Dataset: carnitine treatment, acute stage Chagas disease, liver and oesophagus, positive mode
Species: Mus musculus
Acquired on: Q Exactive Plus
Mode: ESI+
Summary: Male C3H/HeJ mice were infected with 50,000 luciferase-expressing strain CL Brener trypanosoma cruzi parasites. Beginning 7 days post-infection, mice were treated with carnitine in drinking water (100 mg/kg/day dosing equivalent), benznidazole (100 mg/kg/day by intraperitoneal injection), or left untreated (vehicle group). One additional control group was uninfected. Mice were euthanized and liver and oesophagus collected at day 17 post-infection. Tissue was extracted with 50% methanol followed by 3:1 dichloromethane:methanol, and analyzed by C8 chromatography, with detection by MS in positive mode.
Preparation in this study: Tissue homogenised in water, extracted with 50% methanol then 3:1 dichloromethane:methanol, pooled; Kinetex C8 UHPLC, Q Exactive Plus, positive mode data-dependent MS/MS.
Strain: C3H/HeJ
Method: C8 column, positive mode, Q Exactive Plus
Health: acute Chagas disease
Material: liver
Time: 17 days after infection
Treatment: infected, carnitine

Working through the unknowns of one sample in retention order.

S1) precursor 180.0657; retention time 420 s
55.0185/40 "C3H3O+ loss of C6H7NO2" | 56.9655/25 | 67.0548/27 "C5H7+ loss of C4H3NO3" | 69.0341/26 "C4H5O+ loss of C5H5NO2" | 70.9423/25 | 79.0547/58 "C6H7+ loss of C3H3NO3"
80.0499/24 "C5H6N+ loss of C4H4O3" | 81.0703/38 "C6H9+ loss of C3HNO3" | 91.0546/30 "C7H7+ loss of C2H3NO3" | 93.0702/24 "C7H9+ loss of C2HNO3" | 95.0495/19 "C6H7O+ loss of C3H3NO2" | 95.0857/20
97.0650/32 "C6H9O+ loss of C3HNO2" | 105.0702/18 "C8H9+ loss of CHNO3" | 106.0653/28 "C7H8N+ loss of C2H2O3" | 107.0494/28 "C7H7O+ loss of C2H3NO2" | 108.0446/95 "C6H6NO+ loss of C3H4O2" | 111.0441/30 "C6H7O2+ loss of C3H3NO"
111.9685/100 | 119.0493/19 "C8H7O+ loss of CH3NO2" | 125.0597/56 "C7H9O2+ loss of C2HNO" | 129.9789/24 | 134.0600/40 "C8H8NO+ loss of CH2O2" | 135.0440/53 "C8H7O2+ loss of CH3NO"
136.0756/20 "C8H10NO+ loss of CO2" | 139.9631/27 | 152.0705/63 "C8H10NO2+ loss of CO" | 153.0545/37 "C8H9O3+ loss of HCN" | 154.0861/31 | 162.0909/31
163.0387/48 "C9H7O3+ loss of NH3" | 174.9846/39 | 176.9807/19 | 178.0859/39 | 178.1219/21 | 180.0647/36 "precursor"
Result: Best ion formula, uncertain: C9H10NO3+. Confidence 0.73.
Candidates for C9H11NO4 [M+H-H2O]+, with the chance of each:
- dopa, NC(Cc1ccc(O)c(O)c1)C(=O)O 13%
- none of these 87%

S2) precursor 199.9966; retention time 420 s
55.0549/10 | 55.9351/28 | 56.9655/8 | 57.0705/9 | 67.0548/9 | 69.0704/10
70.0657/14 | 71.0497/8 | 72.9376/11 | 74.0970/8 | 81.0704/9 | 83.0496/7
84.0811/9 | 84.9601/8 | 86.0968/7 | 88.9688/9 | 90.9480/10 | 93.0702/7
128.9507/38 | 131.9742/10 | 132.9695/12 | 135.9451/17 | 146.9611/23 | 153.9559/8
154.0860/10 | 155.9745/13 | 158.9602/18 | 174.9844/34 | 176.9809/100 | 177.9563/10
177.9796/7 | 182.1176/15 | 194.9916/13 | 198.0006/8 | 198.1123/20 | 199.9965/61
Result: Likely inorganic or metal-containing ion. Confidence 0.80.

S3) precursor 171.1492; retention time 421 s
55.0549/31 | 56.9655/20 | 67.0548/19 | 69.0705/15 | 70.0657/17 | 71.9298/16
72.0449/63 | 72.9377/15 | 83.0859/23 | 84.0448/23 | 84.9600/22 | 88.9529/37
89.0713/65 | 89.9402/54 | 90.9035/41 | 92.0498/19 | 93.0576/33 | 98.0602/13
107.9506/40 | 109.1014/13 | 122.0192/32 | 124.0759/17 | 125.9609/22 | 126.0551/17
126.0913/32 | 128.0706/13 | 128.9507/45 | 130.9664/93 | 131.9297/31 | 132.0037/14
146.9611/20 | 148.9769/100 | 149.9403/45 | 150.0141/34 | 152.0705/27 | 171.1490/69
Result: Ion formula C9H19N2O+; adduct and structure open. Much of the strong signal is not assigned to this ion.

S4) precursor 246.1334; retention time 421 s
55.0549/11 "C4H7+ loss of C7H13NO5" | 56.9654/11 | 57.0706/9 "C4H9+ loss of C7H11NO5" | 67.0548/17 "C5H7+ loss of C6H13NO5" | 69.0703/11 "C5H9+ loss of C6H11NO5" | 70.0656/7 "C4H8N+ loss of C7H12O5"
79.0546/17 "C6H7+ loss of C5H13NO5" | 81.0703/24 "C6H9+ loss of C5H11NO5" | 84.0812/36 "C5H10N+ loss of C6H10O5" | 84.9601/18 | 91.0545/25 "C7H7+ loss of C4H13NO5" | 93.0701/16 "C7H9+ loss of C4H11NO5"
95.0858/17 "C7H11+ loss of C4H9NO5" | 98.0969/13 "C6H12N+ loss of C5H8O5" | 105.0700/18 "C8H9+ loss of C3H11NO5" | 107.0856/14 "C8H11+ loss of C3H9NO5" | 109.1014/10 "C8H13+ loss of C3H7NO5" | 113.0346/58
119.0855/12 "C9H11+ loss of C2H9NO5" | 121.1014/16 "C9H13+ loss of C2H7NO5" | 133.1012/14 "C10H13+ loss of CH7NO5" | 135.1170/11 "C10H15+ loss of CH5NO5" | 142.0319/16 | 147.1166/8
156.1018/13 "C8H14NO2+ loss of C3H6O3" | 158.9961/12 | 170.9138/7 | 173.0120/9 | 177.0072/11 | 182.9961/12
189.0070/13 | 201.0066/21 | 219.0170/13 | 228.1228/36 "C11H18NO4+ loss of H2O" | 230.1381/18 | 246.1331/100 "precursor"
Result: Best ion formula, uncertain: C11H20NO5+. This ion alone may not settle the call. Confidence 0.87.

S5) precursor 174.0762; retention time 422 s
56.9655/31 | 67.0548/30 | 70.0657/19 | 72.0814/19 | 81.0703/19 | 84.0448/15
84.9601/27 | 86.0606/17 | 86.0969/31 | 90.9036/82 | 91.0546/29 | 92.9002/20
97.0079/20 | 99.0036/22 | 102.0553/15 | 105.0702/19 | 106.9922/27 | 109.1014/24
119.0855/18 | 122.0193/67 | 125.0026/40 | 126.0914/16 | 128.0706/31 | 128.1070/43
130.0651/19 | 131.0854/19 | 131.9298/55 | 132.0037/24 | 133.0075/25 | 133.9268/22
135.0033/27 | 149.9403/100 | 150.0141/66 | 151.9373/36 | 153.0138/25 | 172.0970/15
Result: Best ion formula, uncertain: C7H12NO4+. This spectrum alone may not be enough to confirm it. Much of the strong signal is not assigned to this ion.

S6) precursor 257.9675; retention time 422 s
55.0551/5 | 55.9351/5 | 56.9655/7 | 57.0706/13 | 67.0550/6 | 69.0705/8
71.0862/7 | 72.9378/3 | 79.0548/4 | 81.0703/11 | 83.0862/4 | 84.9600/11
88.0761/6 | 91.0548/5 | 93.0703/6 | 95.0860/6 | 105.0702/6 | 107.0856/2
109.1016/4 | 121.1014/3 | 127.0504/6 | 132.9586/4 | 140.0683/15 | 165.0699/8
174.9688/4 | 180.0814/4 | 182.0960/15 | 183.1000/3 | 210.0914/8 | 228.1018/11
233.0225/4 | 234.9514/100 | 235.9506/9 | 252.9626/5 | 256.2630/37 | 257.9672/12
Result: Likely inorganic or metal-containing ion. This scan alone may not settle the call. Confidence 0.78.

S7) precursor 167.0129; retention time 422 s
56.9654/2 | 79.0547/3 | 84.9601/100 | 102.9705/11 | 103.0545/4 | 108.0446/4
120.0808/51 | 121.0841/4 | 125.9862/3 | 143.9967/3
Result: Probably not a sample metabolite as such: calcium adduct ion, CaC5H7N2O2+. Confidence 0.86.

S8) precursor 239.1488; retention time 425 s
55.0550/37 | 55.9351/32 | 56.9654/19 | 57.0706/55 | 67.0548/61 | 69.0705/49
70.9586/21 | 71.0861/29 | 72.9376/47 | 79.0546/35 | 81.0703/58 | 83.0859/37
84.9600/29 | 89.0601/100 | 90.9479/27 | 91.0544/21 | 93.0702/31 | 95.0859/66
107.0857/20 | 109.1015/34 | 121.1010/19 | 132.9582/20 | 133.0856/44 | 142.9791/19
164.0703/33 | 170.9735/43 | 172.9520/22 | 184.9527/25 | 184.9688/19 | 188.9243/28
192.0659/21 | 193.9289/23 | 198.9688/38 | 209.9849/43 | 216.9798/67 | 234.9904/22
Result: Low-mass fragments fit 89.0601 C4H9O2+, 81.0703 C6H9+, 79.0546 C6H7+, 71.0861 C5H11+, 69.0705 C5H9+, 67.0548 C5H7+, 57.0706 C4H9+, 55.0550 C4H7+. Possible markers: 89.0601 (polyethylene glycol unit). No confident formula. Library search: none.

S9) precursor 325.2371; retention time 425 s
55.0186/4 "C3H3O+" | 55.0550/27 "C4H7+" | 56.9655/5 | 57.0706/19 "C4H9+" | 67.0549/29 "C5H7+" | 69.0705/30 "C5H9+"
70.9504/6 | 70.9539/4 | 71.0861/24 "C5H11+" | 72.0814/7 | 79.0546/15 "C6H7+" | 81.0703/30 "C6H9+"
83.0859/22 "C6H11+" | 84.9601/5 | 85.0651/4 "C5H9O+" | 91.0545/11 "C7H7+" | 93.0703/18 "C7H9+" | 95.0858/32 "C7H11+"
97.0650/6 "C6H9O+" | 97.1013/19 "C7H13+" | 99.0812/4 "C6H11O+" | 105.0701/7 "C8H9+" | 107.0857/16 "C8H11+" | 109.1014/16 "C8H13+"
111.0806/5 "C7H11O+" | 119.0856/6 "C9H11+" | 121.1013/11 "C9H13+" | 125.0960/15 "C8H13O+" | 133.1011/10 "C10H13+ loss of C9H20O4" | 135.1167/7 "C10H15+ loss of C9H18O4"
145.1009/4 "C11H13+ loss of C8H20O4" | 149.1326/5 "C11H17+ loss of C8H16O4" | 275.2720/6 | 293.2103/100 "C18H29O3+ loss of CH4O" | 294.2138/17 | 307.2253/5
Result: Tentatively the lipid FA 18:3;O2 methyl ester (C19H32O4, [M+H]+). Confidence 0.63.

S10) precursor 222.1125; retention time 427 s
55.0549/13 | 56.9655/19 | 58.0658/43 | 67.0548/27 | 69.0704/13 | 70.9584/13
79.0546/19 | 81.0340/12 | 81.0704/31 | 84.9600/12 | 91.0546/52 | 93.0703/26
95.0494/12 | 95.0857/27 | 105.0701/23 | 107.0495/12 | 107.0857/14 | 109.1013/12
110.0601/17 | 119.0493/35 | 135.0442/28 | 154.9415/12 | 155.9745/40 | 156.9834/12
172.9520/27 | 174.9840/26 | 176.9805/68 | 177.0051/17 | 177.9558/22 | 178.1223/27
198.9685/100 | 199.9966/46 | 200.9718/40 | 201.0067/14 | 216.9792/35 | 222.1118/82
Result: Best ion formula, uncertain: C12H16NO3+. This spectrum alone may not be enough to confirm it.

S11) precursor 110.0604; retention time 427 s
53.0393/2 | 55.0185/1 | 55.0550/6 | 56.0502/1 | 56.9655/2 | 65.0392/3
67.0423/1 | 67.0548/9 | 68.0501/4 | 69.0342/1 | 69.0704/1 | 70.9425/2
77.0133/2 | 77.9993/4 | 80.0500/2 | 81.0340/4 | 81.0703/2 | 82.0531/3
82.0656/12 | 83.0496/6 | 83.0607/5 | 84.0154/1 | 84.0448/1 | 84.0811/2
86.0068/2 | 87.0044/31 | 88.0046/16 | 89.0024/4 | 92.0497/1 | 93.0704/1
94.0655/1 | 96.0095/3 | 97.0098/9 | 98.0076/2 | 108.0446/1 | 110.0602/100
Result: Ion formula C6H8NO+; adduct and structure open. This scan alone may not settle the call.

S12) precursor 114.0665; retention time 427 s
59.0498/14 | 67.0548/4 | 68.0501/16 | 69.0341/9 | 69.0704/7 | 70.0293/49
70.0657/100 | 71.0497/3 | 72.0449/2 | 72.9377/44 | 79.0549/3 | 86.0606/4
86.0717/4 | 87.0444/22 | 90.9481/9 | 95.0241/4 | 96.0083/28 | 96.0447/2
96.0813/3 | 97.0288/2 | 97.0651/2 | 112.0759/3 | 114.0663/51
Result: Best ion formula, uncertain: C4H8N3O+.

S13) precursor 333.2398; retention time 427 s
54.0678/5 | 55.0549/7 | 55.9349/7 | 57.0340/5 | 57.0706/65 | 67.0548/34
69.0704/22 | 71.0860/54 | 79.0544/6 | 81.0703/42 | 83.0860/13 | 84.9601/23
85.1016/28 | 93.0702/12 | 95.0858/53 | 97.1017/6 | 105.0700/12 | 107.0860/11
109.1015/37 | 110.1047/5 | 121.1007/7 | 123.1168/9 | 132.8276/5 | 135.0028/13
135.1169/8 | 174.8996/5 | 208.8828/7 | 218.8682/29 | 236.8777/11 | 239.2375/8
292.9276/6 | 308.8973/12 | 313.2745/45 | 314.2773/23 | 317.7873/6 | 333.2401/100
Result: Low-mass fragments fit 135.1169 C10H15+, 123.1168 C9H15+, 121.1007 C9H13+, 109.1015 C8H13+, 107.0860 C8H11+, 105.0700 C8H9+, 97.1017 C7H13+, 95.0858 C7H11+, 93.0702 C7H9+, 85.1016 C6H13+, 83.0860 C6H11+, 81.0703 C6H9+, 79.0544 C6H7+, 71.0860 C5H11+, 69.0704 C5H9+, 67.0548 C5H7+, 57.0706 C4H9+, 57.0340 C3H5O+, 55.0549 C4H7+. No confident formula. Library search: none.

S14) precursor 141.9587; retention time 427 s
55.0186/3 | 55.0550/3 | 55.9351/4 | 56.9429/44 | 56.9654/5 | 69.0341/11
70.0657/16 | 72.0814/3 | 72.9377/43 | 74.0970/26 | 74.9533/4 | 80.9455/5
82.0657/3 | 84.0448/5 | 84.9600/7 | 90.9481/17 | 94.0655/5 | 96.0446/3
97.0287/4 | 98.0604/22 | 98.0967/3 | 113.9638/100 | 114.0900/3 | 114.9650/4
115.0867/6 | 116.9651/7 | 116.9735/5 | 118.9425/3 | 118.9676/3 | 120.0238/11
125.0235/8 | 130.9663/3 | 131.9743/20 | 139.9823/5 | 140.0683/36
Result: Probably not a sample metabolite as such: iron adduct ion, FeC3H4NO2+. Confidence 0.97.

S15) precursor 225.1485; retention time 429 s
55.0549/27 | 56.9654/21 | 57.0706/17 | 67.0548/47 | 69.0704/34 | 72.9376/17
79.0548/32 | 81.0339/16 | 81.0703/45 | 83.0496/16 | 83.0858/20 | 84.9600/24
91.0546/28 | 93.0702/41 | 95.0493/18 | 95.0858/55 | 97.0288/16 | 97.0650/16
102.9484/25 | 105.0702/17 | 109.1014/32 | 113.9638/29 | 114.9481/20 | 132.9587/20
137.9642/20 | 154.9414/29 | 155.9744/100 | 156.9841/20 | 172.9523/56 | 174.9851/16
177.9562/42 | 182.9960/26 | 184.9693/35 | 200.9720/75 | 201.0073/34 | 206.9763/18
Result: Best ion formula, uncertain: C13H21O3+. This scan alone may not settle the call. Much of the strong signal is not assigned to this ion.
